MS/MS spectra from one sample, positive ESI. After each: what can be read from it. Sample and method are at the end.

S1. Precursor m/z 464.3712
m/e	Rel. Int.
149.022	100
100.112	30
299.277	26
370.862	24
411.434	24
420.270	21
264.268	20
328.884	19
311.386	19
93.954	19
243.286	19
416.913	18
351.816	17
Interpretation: Tentative composition C28H50NO4+. RT 33.4 min.

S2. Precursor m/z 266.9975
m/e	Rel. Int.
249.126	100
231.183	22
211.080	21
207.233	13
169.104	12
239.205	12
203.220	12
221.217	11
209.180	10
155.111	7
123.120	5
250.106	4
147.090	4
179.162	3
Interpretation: Likely inorganic or metal-containing ion. This scan alone may not settle the call. Estimated probability 0.62. RT 32.3 min.

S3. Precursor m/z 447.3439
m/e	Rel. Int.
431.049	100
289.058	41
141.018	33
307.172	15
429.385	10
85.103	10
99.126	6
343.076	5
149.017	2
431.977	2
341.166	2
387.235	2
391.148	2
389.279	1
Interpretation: Tentative composition C28H47O4+. Some main peaks are unassigned, so the spectrum may be mixed. RT 32.8 min.

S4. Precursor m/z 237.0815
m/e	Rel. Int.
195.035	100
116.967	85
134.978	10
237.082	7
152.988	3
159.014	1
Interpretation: Probably not a sample metabolite as such: calcium adduct ion, CaC8H21O3S+. Estimated probability 0.93. RT 32.0 min.

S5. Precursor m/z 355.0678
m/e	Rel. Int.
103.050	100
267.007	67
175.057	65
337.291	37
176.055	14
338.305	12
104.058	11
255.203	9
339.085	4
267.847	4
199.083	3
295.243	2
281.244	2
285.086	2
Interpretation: Likely siloxane background ion. This scan alone may not settle the call. Estimated probability 0.93. RT 33.9 min.

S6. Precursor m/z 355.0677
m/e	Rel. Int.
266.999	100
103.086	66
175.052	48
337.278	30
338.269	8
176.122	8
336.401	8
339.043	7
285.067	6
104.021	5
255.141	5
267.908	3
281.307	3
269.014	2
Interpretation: Likely siloxane background ion. This scan alone may not settle the call. Estimated probability 0.93. RT 32.6 min.

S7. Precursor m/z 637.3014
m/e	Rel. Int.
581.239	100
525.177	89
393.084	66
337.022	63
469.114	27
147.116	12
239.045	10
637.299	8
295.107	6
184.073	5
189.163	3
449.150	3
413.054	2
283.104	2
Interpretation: Tentative composition C33H51O8P2+. Estimated probability 0.58. RT 33.5 min.
Structure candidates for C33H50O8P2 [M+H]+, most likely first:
- 28% CC(C)(C)c1ccc(OP2(=O)OCC3(CO2)COP(=O)(Oc2ccc(C(C)(C)C)cc2C(C)(C)C)OC3)c(C(C)(C)C)c1
- 72% something else
Peak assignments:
- 147.116 C11H15+
- 239.045 C11H12O4P+
- 295.107 C15H20O4P+
- 337.022 C11H15O8P2+
- 393.084 C15H23O8P2+
- 469.114 C21H27O8P2+ (C12H24 lost)
- 525.177 C25H35O8P2+ (C8H16 lost)
- 581.239 C29H43O8P2+ (C4H8 lost)
- 637.299 C33H51O8P2+ (precursor)

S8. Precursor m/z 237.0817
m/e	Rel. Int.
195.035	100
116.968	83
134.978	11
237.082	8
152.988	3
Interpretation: Probably not a sample metabolite as such: calcium adduct ion, CaC8H21O3S+. Estimated probability 0.93. RT 34.2 min.

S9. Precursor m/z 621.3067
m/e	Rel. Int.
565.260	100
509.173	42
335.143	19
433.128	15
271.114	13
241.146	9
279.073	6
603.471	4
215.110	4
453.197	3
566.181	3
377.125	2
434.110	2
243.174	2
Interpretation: Ion formula C33H51O7P2+; adduct and structure open. This scan alone may not settle the call. RT 32.4 min.

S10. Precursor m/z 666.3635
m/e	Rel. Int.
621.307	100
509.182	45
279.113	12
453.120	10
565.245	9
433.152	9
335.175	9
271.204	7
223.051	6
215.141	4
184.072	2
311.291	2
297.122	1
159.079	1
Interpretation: Precursor loses C2H7N to 621.307. Ranked ion formulas (unconfirmed): C29H57NNaO14+, score 0.08. RT 33.6 min.

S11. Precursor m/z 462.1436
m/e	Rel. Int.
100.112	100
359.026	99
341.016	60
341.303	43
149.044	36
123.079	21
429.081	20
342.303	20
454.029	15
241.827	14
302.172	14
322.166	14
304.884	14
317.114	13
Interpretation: Likely siloxane background ion. Estimated probability 0.95. RT 33.7 min.

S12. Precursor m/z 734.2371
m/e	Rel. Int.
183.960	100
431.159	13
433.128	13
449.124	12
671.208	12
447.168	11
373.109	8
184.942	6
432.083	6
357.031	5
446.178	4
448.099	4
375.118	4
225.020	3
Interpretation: Ranked ion formulas (unconfirmed): C36H41NNaO14+, score 0.16. RT 32.1 min.

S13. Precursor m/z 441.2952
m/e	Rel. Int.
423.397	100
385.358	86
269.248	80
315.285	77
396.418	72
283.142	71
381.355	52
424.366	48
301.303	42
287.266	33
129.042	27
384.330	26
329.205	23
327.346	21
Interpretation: Tentative composition C26H42NaO4+. This ion alone may not settle the call. RT 33.0 min.

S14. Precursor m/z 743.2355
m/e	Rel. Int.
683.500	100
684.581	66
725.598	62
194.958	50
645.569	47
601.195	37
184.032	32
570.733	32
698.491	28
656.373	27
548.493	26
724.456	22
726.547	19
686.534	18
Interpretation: Tentative composition C33H43O19+. This scan alone may not settle the call. Some main peaks are unassigned, so the spectrum may be mixed. RT 32.0 min.

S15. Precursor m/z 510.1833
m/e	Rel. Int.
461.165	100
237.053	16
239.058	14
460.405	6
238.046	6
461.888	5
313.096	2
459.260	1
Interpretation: Ranked ion formulas (unconfirmed): C22H34NNaO9P+, score 0.14. RT 32.4 min.

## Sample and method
Source: Mus musculus
Mass spectrometer: LTQ Orbitrap Velos Pro
Run details: material: lung; method: lipidomics LC-MS/MS positive mode, LTQ Orbitrap Velos Pro; time: 1 days
Dataset: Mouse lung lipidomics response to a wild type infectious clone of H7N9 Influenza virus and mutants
